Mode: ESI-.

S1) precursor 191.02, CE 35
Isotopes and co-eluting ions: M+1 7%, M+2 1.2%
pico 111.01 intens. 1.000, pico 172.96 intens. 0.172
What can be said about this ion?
Tentative composition C6H7O7-. A better scan would help confirm this. Retention time: 540 s.

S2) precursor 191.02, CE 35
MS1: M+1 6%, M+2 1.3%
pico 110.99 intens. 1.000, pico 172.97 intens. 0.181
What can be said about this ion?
Tentative composition C6H7O7-. A better scan would help confirm this. Retention time: 549 s.

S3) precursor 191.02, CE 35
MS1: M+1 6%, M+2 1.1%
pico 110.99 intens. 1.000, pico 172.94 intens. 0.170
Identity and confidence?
Tentative composition C6H7O7-. A better scan would help confirm this. (p = 0.88). Retention time: 550 s.
Ranked candidates for C6H8O7 [M-H]-: Citric acid, O=C(O)CC(O)(CC(=O)O)C(=O)O: 0.26; not listed: 0.74

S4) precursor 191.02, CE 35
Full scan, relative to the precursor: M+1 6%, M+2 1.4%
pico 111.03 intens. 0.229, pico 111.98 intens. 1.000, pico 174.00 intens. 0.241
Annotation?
Tentative composition C6H7O7-. A better scan would help confirm this. Retention time: 546 s.

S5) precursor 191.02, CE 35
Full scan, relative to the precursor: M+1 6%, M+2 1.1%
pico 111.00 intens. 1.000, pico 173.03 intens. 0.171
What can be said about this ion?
Likely formula C6H8O7 ([M-H]-, ion C6H7O7-). Retention time: 552 s.

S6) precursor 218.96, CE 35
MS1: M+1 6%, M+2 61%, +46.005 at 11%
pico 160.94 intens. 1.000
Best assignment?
The ion is C8H5Cl2O3-. A better scan would help confirm this. Retention time: 550 s.

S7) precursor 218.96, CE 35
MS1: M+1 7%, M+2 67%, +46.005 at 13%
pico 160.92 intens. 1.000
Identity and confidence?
Tentative composition C8H5Cl2O3-. A better scan would help confirm this. Retention time: 551 s.

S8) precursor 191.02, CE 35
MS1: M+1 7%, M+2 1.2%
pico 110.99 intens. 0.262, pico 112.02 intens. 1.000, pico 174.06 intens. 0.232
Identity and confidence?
Tentative composition C6H7O7-. A better scan would help confirm this. (p = 0.88). Retention time: 541 s.
Ranked candidates for C6H8O7 [M-H]-: Citric acid, O=C(O)CC(O)(CC(=O)O)C(=O)O: 0.26; Glucaro-1,4-lactone, O=C1OC(C(O)C(=O)O)C(O)C1O: 0.05; not listed: 0.69

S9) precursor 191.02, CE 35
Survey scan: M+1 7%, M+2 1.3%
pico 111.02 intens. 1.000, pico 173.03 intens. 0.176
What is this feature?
Likely inorganic or metal-containing ion. A better scan would help confirm this. (p = 0.78). Retention time: 547 s.

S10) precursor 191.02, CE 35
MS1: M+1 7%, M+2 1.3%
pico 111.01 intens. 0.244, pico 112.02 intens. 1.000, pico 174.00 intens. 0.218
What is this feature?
Tentative composition C6H7O7-. A better scan would help confirm this. Retention time: 548 s.

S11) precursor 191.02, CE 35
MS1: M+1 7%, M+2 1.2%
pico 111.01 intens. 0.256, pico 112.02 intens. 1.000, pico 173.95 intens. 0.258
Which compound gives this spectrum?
Tentative composition C6H7O7-. A better scan would help confirm this. Retention time: 545 s.

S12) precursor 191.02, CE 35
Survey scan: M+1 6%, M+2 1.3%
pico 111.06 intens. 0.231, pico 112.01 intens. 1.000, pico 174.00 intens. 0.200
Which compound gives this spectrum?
Tentative composition C6H7O7-. A better scan would help confirm this. Retention time: 543 s.

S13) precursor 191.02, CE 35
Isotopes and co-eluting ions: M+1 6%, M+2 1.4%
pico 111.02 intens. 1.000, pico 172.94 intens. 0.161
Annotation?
Tentative composition C6H7O7-. A better scan would help confirm this. Retention time: 545 s.

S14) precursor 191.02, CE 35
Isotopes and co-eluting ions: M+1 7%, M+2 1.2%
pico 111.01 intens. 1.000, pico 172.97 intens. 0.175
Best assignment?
Tentatively Citric acid, O=C(O)CC(O)(CC(=O)O)C(=O)O or a related isomer (C6H8O7, [M-H]-). (p = 0.53). Retention time: 544 s.
Ranked candidates for C6H8O7 [M-H]-: Citric acid, O=C(O)CC(O)(CC(=O)O)C(=O)O: 0.32; Glucaro-1,4-lactone, O=C1OC(C(O)C(=O)O)C(O)C1O: 0.04; not listed: 0.64

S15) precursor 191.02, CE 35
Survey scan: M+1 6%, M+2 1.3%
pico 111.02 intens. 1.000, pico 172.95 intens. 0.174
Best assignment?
Tentative composition C6H7O7-. A better scan would help confirm this. Retention time: 542 s.

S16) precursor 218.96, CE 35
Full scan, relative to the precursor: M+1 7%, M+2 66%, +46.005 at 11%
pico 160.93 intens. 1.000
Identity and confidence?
Likely formula C8H6Cl2O3 ([M-H]-, ion C8H5Cl2O3-). Retention time: 553 s.

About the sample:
Listed for the study as a whole: Jatropha curcas, blank sample
Mass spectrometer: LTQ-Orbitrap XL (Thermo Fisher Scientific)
This injection: tissue: fruit; organism: Jatropha curcas; isolate: KDRI2022_SE15_JC0001
Dataset: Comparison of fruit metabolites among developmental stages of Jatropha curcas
